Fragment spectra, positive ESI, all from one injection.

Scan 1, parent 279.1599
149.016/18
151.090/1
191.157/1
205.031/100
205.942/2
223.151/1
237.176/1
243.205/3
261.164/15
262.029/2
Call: Composition C16H23O4+; not identified further. This scan alone may not settle the call. Some main peaks are unassigned, so the spectrum may be mixed. Retention time: 1227 s.

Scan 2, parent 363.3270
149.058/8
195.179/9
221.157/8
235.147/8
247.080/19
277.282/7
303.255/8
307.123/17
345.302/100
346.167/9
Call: Best ion formula, uncertain: C24H43O2+. This scan alone may not settle the call. Some main peaks are unassigned, so the spectrum may be mixed. Retention time: 1240 s.

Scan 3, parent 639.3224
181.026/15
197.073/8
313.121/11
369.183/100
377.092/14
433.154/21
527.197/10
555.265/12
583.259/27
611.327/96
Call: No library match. Formula: undetermined. Losses from the precursor: CO to 611.327, C4H8 to 583.259. Retention time: 1247 s.

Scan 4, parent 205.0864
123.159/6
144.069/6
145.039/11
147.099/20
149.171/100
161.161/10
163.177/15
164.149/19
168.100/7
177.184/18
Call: Composition C12H13O3+; not identified further. This scan alone may not settle the call. Some main peaks are unassigned, so the spectrum may be mixed. Retention time: 1250 s.

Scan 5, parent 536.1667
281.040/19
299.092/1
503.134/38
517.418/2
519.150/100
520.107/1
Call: Likely siloxane background ion. This scan alone may not settle the call. Retention time: 1256 s.

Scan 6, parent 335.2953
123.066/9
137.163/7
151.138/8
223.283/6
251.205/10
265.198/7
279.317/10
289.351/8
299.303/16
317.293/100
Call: Best ion formula, uncertain: C22H39O2+. This scan alone may not settle the call. Some main peaks are unassigned, so the spectrum may be mixed. Retention time: 1266 s.

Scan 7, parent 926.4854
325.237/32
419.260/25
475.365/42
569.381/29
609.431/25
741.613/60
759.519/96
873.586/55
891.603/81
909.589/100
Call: Composition C57H68NO10+; not identified further. This scan alone may not settle the call. Some main peaks are unassigned, so the spectrum may be mixed. Retention time: 1271 s.

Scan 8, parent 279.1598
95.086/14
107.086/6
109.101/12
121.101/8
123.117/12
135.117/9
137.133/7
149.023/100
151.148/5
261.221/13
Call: Likely formula C16H22O4 ([M+H]+, ion C16H23O4+). Likely class: Benzene and substituted derivatives. Retention time: 1286 s.
Structure candidates for C16H22O4 [M+H]+, most likely first: Dibutyl phthalate, CCCCOC(=O)c1ccccc1C(=O)OCCCC: 20%; Diisobutyl phthalate, CC(C)COC(=O)c1ccccc1C(=O)OCC(C)C: 11%; MEHP, CCCCC(CC)COC(=O)c1ccccc1C(=O)O: 6%; Octyl hydrogen phthalate, CCCCCCCCOC(=O)c1ccccc1C(=O)O: 4%; none of these: 59%
Assigned peaks: 151.148: C11H19+; 149.023: C8H5O3+; 137.133: C10H17+; 135.117: C10H15+; 123.117: C9H15+; 121.101: C9H13+; 109.101: C8H13+; 107.086: C8H11+; 95.086: C7H11+

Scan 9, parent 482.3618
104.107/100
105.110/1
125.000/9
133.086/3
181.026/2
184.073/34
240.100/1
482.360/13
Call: Probably LPC O-16:0, C24H52NO6P, as [M+H]+. Retention time: 1292 s.
Assigned peaks: 482.360: C24H53NO6P+ (precursor); 184.073: C5H15NO4P+; 125.000: C2H6O4P+; 104.107: C5H14NO+

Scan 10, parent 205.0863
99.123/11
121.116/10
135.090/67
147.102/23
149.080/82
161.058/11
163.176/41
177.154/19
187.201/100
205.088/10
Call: Best ion formula, uncertain: C12H13O3+. This scan alone may not settle the call. Some main peaks are unassigned, so the spectrum may be mixed. Retention time: 1305 s.

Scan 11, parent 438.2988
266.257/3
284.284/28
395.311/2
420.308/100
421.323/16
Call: Composition C21H45NO6P+; not identified further. This scan alone may not settle the call. Some main peaks are unassigned, so the spectrum may be mixed. Retention time: 1316 s.

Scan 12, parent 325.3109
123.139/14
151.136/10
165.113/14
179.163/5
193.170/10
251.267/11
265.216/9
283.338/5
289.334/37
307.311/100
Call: Composition C21H41O2+; not identified further. This scan alone may not settle the call. Some main peaks are unassigned, so the spectrum may be mixed. Retention time: 1337 s.

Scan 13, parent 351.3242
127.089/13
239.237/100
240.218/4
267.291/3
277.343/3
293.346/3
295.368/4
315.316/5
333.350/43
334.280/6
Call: Likely formula C19H38N6 ([M+H]+, ion C19H39N6+). This scan alone may not settle the call. Retention time: 1344 s.
Structure candidates for C19H38N6 [M+H]+, most likely first: CC(C)(C)CC(C)(C)Nc1nc(N)nc(NC(C)(C)CC(C)(C)C)n1 (in silico): 13%; none of these: 87%
Assigned peaks: 240.218: C12H26N5+

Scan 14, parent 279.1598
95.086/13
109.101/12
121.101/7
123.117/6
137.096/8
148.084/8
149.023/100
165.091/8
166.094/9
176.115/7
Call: Likely formula C16H22O4 ([M+H]+, ion C16H23O4+). Likely class: Benzene and substituted derivatives. Retention time: 1350 s.
Structure candidates for C16H22O4 [M+H]+, most likely first: Dibutyl phthalate, CCCCOC(=O)c1ccccc1C(=O)OCCCC: 20%; Diisobutyl phthalate, CC(C)COC(=O)c1ccccc1C(=O)OCC(C)C: 11%; MEHP, CCCCC(CC)COC(=O)c1ccccc1C(=O)O: 6%; Octyl hydrogen phthalate, CCCCCCCCOC(=O)c1ccccc1C(=O)O: 4%; none of these: 59%
Assigned peaks: 165.091: C10H13O2+; 149.023: C8H5O3+; 137.096: C9H13O+; 123.117: C9H15+; 121.101: C9H13+; 109.101: C8H13+; 95.086: C7H11+

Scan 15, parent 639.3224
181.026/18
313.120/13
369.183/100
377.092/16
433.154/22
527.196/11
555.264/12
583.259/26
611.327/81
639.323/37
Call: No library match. Formula: undetermined. Losses from the precursor: CO to 611.327, C4H8 to 583.259. Retention time: 1354 s.

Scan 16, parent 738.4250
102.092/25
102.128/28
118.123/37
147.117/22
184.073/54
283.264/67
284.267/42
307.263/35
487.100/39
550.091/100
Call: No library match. Formula: undetermined. Small ions: 147.117 C11H15+, 118.123 C6H16NO+, 102.128 C6H16N+. Retention time: 1396 s.

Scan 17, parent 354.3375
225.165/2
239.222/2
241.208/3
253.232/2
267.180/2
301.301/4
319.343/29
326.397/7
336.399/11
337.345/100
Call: Best ion formula, uncertain: C22H44NO2+. Some main peaks are unassigned, so the spectrum may be mixed. Retention time: 1412 s.

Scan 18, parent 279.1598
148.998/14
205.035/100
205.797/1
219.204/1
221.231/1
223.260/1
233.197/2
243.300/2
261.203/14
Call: Composition C16H23O4+; not identified further. This scan alone may not settle the call. Some main peaks are unassigned, so the spectrum may be mixed. Retention time: 1420 s.

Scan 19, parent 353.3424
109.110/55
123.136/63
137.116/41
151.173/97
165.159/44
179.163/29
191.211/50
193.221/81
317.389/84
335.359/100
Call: Composition C23H45O2+; not identified further. This scan alone may not settle the call. Some main peaks are unassigned, so the spectrum may be mixed. Retention time: 1423 s.

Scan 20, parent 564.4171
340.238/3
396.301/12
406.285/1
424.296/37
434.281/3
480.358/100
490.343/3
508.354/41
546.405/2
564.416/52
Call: Best ion formula, uncertain: C35H54N3O3+. Retention time: 1427 s.
Assigned peaks: 564.416: C35H54N3O3+ (precursor); 508.354: C31H46N3O3+; 480.358: C30H46N3O2+; 424.296: C26H38N3O2+; 396.301: C25H38N3O+

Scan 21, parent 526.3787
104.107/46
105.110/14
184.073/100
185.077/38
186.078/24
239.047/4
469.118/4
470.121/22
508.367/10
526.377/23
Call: Composition C26H55NO7P+; not identified further. Likely class: Glycerophospholipids. What was isolated is the M+2 isotope of that ion. Retention time: 1434 s.

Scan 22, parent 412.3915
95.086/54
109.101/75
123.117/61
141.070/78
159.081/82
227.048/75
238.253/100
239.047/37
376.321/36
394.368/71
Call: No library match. Formula: undetermined. Small ions: 141.070 C11H9+, 123.117 C9H15+, 109.101 C8H13+, 95.086 C7H11+. Retention time: 1441 s.

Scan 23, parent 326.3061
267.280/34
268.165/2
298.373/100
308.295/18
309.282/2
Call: Composition C20H40NO2+; not identified further. Some main peaks are unassigned, so the spectrum may be mixed. Retention time: 1452 s.

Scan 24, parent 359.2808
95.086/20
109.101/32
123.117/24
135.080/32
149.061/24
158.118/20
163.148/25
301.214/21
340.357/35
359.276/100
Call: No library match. Formula: undetermined. Small ions: 123.117 C9H15+, 109.101 C8H13+, 95.086 C7H11+. Retention time: 1460 s.

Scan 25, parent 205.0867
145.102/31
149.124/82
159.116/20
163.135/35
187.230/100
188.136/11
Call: Composition C12H13O3+; not identified further. This scan alone may not settle the call. Some main peaks are unassigned, so the spectrum may be mixed. Retention time: 1462 s.

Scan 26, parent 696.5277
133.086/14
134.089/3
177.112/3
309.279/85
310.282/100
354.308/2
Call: Composition C36H74NO11+; not identified further. Some main peaks are unassigned, so the spectrum may be mixed. Retention time: 1471 s.

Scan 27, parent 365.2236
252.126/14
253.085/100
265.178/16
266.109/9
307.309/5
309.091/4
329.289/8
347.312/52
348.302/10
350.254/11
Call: Composition C23H29N2O2+; not identified further. This scan alone may not settle the call. Retention time: 1482 s.

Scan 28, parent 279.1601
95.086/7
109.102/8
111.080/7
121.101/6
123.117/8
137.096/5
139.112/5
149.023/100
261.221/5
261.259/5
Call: Likely formula C16H22O4 ([M+H]+, ion C16H23O4+). Likely class: Benzene and substituted derivatives. Retention time: 1482 s.
Structure candidates for C16H22O4 [M+H]+, most likely first: Dibutyl phthalate, CCCCOC(=O)c1ccccc1C(=O)OCCCC: 20%; Diisobutyl phthalate, CC(C)COC(=O)c1ccccc1C(=O)OCC(C)C: 11%; MEHP, CCCCC(CC)COC(=O)c1ccccc1C(=O)O: 6%; Octyl hydrogen phthalate, CCCCCCCCOC(=O)c1ccccc1C(=O)O: 4%; none of these: 59%
Assigned peaks: 149.023: C8H5O3+; 139.112: C9H15O+; 137.096: C9H13O+; 123.117: C9H15+; 121.101: C9H13+; 111.080: C7H11O+; 109.102: C8H13+; 95.086: C7H11+

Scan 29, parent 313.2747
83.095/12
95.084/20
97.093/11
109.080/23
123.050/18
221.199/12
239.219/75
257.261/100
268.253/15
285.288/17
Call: Composition C19H37O3+; not identified further. This scan alone may not settle the call. Some main peaks are unassigned, so the spectrum may be mixed. Retention time: 1489 s.

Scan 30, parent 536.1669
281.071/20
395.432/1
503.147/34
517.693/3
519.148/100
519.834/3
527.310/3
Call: Likely siloxane background ion. This scan alone may not settle the call. Retention time: 1499 s.

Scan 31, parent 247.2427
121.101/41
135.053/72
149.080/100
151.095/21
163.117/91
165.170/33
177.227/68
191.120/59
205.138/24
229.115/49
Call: Composition C18H31+; not identified further. This scan alone may not settle the call. Some main peaks are unassigned, so the spectrum may be mixed. Retention time: 1502 s.

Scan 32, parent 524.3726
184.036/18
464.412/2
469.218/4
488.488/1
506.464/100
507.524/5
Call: Best ion formula, uncertain: C26H55NO7P+. This scan alone may not settle the call. Some main peaks are unassigned, so the spectrum may be mixed. Retention time: 1508 s.

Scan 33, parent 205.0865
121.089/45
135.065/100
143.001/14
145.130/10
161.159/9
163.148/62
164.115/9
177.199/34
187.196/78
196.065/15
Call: Composition C12H13O3+; not identified further. This scan alone may not settle the call. Some main peaks are unassigned, so the spectrum may be mixed. Retention time: 1530 s.

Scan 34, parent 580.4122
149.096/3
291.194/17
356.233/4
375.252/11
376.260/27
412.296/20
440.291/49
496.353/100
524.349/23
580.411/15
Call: Best ion formula, uncertain: C35H54N3O4+. Retention time: 1533 s.
Assigned peaks: 580.411: C35H54N3O4+ (precursor); 524.349: C31H46N3O4+; 496.353: C30H46N3O3+; 440.291: C26H38N3O3+; 412.296: C25H38N3O2+; 376.260: C21H34N3O3+; 375.252: C23H35O4+; 356.233: C21H30N3O2+

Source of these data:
Organism: Homo sapiens
Mass spectrometer: LTQ Orbitrap Velos
Sample metadata: time: 0 h; material: primary lung fibroblasts; treatment: mock infection (control); method: lipidomics LC-MS/MS, HSST3 column, positive mode
Project: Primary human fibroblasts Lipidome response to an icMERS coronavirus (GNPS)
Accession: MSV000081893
